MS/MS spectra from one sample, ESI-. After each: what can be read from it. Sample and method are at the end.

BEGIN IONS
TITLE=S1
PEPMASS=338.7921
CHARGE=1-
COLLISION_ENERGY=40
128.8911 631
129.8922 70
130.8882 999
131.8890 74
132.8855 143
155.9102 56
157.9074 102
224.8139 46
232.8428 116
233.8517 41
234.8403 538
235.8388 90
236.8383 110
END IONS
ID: Reads as inorganic or metal-containing ion. (p = 0.80). tR 443 s.

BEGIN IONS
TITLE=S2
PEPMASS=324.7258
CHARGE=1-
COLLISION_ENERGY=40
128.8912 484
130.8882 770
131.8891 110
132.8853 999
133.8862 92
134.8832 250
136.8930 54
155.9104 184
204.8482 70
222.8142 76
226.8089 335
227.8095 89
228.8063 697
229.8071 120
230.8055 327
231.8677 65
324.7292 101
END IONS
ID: Reads as inorganic or metal-containing ion. (p = 0.80). tR 443 s.

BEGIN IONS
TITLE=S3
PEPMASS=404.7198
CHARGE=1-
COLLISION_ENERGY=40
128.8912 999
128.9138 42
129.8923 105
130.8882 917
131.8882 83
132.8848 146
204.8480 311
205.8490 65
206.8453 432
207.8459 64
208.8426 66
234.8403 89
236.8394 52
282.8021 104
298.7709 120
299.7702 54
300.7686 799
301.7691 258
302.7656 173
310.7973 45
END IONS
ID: Reads as inorganic or metal-containing ion. (p = 0.80). tR 443 s.

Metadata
Organism or sample type: Homo sapiens
Instrument: Thermo Q Exactive HF-X Orbitrap
Study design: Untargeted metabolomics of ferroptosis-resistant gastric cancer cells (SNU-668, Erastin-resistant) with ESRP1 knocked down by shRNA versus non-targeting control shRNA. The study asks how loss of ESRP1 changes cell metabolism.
Material: gastric cancer cells
Genotype: non-targeting control shRNA
Method: negative ion mode
Strain: SNU-668 Erastin-resistant
Sample: chromatography: Reversed phase; ACQUITY UPLC HSS T3 (100 x 2.1 mm, 1.8 µm)
Project: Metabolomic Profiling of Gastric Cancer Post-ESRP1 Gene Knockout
